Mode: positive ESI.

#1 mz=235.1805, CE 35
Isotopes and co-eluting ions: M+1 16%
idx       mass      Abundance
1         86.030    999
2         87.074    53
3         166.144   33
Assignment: Ion formula probably C14H23N2O+. A better scan would help confirm this. Much of the strong signal is not assigned to this ion. It comes off at 25.9 min.

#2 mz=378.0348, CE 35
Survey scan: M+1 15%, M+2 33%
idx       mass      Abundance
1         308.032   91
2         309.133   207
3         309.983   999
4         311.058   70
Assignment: Likely inorganic or metal-containing ion. A better scan would help confirm this. Estimated probability 0.78. It comes off at 25.9 min.

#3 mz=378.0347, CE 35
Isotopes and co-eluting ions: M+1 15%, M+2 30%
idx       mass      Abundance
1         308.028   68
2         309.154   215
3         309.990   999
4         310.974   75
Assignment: Likely inorganic or metal-containing ion. A better scan would help confirm this. Estimated probability 0.78. It comes off at 26.0 min.

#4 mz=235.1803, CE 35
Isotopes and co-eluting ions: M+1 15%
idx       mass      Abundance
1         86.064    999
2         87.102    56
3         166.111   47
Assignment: Ion formula probably C14H23N2O+. A better scan would help confirm this. Much of the strong signal is not assigned to this ion. It comes off at 26.0 min.

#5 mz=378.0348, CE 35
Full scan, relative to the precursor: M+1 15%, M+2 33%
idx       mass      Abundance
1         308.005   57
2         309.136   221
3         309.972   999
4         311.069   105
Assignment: Likely inorganic or metal-containing ion. A better scan would help confirm this. Estimated probability 0.78. It comes off at 26.1 min.

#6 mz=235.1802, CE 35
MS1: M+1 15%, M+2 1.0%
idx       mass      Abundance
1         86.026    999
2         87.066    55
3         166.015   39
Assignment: Ion formula probably C14H23N2O+. A better scan would help confirm this. Much of the strong signal is not assigned to this ion. It comes off at 26.0 min.

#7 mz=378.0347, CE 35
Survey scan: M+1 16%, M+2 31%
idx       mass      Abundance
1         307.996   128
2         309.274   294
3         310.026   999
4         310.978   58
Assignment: Likely inorganic or metal-containing ion. A better scan would help confirm this. Estimated probability 0.78. It comes off at 26.0 min.

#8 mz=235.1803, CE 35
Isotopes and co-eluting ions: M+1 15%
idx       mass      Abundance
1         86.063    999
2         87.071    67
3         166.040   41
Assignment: Ion formula probably C14H23N2O+. A better scan would help confirm this. Much of the strong signal is not assigned to this ion. It comes off at 26.0 min.

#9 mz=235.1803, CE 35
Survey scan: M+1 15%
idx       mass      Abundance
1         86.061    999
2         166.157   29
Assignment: Ion formula probably C14H23N2O+. Estimated probability 0.62. It comes off at 25.9 min.

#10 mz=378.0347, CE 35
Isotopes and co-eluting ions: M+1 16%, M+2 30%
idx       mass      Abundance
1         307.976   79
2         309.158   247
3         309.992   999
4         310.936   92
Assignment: Likely inorganic or metal-containing ion. A better scan would help confirm this. Estimated probability 0.78. It comes off at 25.9 min.

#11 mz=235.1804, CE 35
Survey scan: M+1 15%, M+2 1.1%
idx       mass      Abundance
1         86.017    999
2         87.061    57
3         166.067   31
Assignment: Ion formula probably C14H23N2O+. A better scan would help confirm this. Much of the strong signal is not assigned to this ion. It comes off at 26.1 min.

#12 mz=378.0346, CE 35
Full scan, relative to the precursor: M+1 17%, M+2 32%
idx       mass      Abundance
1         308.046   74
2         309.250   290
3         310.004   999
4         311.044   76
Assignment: Likely inorganic or metal-containing ion. A better scan would help confirm this. Estimated probability 0.78. It comes off at 25.8 min.

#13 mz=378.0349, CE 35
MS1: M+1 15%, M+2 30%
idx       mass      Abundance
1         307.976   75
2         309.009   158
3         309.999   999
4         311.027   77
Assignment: Likely inorganic or metal-containing ion. A better scan would help confirm this. Estimated probability 0.78. It comes off at 26.1 min.

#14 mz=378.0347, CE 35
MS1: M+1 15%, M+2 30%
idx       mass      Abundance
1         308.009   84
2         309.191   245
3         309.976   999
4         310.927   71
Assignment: Likely inorganic or metal-containing ion. A better scan would help confirm this. Estimated probability 0.78. It comes off at 26.0 min.

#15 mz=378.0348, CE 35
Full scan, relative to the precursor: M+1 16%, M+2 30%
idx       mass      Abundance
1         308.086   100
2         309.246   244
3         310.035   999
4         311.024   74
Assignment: Likely inorganic or metal-containing ion. A better scan would help confirm this. Estimated probability 0.78. It comes off at 25.8 min.

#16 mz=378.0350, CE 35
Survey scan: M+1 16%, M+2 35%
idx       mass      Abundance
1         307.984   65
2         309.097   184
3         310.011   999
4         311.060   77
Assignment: Likely inorganic or metal-containing ion. A better scan would help confirm this. Estimated probability 0.78. It comes off at 25.9 min.

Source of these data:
Listed for the study as a whole: Jatropha curcas, blank sample
Mass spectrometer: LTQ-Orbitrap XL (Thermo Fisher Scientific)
Run details: isolate: KDRI2022_SE15_JC0002; organism: Jatropha curcas; dev stage: stage 2
Data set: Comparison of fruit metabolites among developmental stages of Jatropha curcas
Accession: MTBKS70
